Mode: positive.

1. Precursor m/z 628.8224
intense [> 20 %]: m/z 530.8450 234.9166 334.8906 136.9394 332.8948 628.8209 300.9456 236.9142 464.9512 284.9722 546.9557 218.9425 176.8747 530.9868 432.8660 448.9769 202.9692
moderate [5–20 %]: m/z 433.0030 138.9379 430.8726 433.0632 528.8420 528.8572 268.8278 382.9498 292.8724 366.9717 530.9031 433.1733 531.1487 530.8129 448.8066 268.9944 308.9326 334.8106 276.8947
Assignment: Reads as inorganic or metal-containing ion. Estimated probability 0.80. tR 0.5 min.

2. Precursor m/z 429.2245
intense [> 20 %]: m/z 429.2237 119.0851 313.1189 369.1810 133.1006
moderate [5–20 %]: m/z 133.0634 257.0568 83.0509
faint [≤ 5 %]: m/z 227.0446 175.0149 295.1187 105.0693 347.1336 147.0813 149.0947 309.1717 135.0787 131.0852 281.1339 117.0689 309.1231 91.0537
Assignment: Fragments with one fitting formula: 133.1006 C10H13+, 119.0851 C9H11+. tR 0.7 min.

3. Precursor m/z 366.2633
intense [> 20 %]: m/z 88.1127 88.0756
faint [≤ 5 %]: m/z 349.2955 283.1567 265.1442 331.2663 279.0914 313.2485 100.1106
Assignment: Ion formula probably C21H36NO4+. Estimated probability 0.85. tR 1.1 min.

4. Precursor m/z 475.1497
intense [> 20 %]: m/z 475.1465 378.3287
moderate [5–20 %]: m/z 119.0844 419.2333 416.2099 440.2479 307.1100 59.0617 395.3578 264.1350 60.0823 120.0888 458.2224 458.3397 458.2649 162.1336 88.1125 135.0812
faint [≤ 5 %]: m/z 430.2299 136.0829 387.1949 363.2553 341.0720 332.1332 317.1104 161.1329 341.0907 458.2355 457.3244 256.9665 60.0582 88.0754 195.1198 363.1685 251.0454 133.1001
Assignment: Fragments with one fitting formula: 161.1329 C12H17+, 119.0844 C9H11+, 88.1125 C5H14N+. tR 0.9 min.

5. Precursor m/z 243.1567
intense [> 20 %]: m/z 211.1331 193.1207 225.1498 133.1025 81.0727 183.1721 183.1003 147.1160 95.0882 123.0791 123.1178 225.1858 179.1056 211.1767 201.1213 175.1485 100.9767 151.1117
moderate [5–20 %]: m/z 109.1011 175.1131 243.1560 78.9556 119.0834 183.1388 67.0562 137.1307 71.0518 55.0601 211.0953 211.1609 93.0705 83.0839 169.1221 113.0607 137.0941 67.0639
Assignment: Fragments with one fitting formula: 169.1221 C10H17O2+. tR 0.5 min.

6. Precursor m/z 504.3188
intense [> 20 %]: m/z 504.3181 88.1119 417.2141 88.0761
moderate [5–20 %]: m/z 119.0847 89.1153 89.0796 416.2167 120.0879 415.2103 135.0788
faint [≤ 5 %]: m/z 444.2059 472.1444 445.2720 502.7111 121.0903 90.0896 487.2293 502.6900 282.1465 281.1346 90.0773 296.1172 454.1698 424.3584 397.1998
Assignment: Fragments with one fitting formula: 119.0847 C9H11+, 88.1119 C5H14N+, 88.0761 C4H10NO+. tR 0.6 min.

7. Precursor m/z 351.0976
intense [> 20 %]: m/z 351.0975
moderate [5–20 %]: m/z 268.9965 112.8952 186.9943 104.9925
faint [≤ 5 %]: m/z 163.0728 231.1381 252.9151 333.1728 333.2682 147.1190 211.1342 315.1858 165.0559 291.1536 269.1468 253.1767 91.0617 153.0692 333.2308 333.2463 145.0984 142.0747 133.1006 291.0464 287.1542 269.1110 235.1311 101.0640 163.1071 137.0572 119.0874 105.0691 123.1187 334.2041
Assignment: Fragments with one fitting formula: 163.1071 C6H15N2O3+, 133.1006 C10H13+, 105.0691 C8H9+. tR 0.5 min.

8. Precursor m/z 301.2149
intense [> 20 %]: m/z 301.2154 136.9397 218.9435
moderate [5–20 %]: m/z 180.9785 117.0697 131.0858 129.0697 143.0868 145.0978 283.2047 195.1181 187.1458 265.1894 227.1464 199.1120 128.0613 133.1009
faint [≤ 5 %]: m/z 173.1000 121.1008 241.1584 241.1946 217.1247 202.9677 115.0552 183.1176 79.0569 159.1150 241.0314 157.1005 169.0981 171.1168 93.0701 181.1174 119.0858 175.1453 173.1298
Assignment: Fragments with one fitting formula: 131.0858 C10H11+, 129.0697 C10H9+, 117.0697 C9H9+. tR 0.5 min.

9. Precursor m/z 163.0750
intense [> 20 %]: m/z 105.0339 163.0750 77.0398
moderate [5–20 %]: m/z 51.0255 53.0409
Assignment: Ion formula probably C10H11O2+. The call may need more than this one scan. Estimated probability 0.82. tR 0.9 min.
Candidates for C10H10O2 [M+H]+, with the chance of each: Allyl benzoate, C=CCOC(=O)c1ccccc1, p=23%; Benzoylacetone, CC(=O)CC(=O)c1ccccc1, p=5%; cyclopropyl benzoate, O=C(OC1CC1)c1ccccc1, p=3%; something else, p=69%

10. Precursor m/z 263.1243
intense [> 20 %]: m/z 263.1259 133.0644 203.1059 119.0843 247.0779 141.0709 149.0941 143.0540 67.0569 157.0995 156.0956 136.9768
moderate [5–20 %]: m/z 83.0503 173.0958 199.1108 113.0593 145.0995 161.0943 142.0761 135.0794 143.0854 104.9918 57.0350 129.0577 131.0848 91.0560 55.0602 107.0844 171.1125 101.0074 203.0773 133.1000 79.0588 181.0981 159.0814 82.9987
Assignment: Fragments with one fitting formula: 133.1000 C10H13+, 119.0843 C9H11+, 107.0844 C8H11+. tR 0.6 min.

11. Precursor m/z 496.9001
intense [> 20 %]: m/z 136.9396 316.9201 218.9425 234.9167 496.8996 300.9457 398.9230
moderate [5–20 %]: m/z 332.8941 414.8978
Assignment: Reads as inorganic or metal-containing ion. Estimated probability 0.80. tR 0.5 min.

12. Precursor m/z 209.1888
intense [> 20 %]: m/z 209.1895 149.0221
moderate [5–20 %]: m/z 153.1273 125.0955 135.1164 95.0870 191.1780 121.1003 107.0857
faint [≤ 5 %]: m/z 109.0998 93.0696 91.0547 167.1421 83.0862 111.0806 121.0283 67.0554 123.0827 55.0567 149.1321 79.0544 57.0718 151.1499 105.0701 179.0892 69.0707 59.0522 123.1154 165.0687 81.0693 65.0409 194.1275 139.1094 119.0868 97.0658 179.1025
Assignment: Ion C14H25O+, likely [M+H]+ of C14H24O; structure open. Estimated probability 0.84. tR 0.9 min.

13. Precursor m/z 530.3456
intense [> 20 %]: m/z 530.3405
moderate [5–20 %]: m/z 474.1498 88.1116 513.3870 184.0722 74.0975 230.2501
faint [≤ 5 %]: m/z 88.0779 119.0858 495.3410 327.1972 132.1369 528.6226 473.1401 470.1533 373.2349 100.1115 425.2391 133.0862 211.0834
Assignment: Fragments with one fitting formula: 132.1369 C7H18NO+, 119.0858 C9H11+, 88.1116 C5H14N+. tR 1.0 min.

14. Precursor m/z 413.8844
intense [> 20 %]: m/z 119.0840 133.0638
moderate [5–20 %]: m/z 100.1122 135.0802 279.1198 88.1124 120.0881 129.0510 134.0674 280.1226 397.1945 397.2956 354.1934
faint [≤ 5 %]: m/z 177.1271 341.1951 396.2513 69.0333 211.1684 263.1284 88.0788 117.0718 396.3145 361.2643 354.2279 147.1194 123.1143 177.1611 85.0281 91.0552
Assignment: Fragments with one fitting formula: 100.1122 C6H14N+, 88.1124 C5H14N+. tR 0.7 min.

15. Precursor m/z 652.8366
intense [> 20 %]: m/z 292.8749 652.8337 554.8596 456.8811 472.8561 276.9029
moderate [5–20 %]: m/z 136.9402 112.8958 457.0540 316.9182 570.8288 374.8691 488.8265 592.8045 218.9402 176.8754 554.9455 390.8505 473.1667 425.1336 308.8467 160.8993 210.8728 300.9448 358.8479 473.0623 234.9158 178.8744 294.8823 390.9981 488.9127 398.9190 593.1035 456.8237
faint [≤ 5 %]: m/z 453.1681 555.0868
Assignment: Reads as inorganic or metal-containing ion. Estimated probability 0.80. tR 0.5 min.

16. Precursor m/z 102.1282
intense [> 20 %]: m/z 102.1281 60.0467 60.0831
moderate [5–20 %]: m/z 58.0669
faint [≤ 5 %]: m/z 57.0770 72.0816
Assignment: Ion formula probably C6H16N+. tR 1.1 min.

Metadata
Sample origin: Ovis aries
Dose: medium
Treatment: gestational BPA
Material: plasma
Project: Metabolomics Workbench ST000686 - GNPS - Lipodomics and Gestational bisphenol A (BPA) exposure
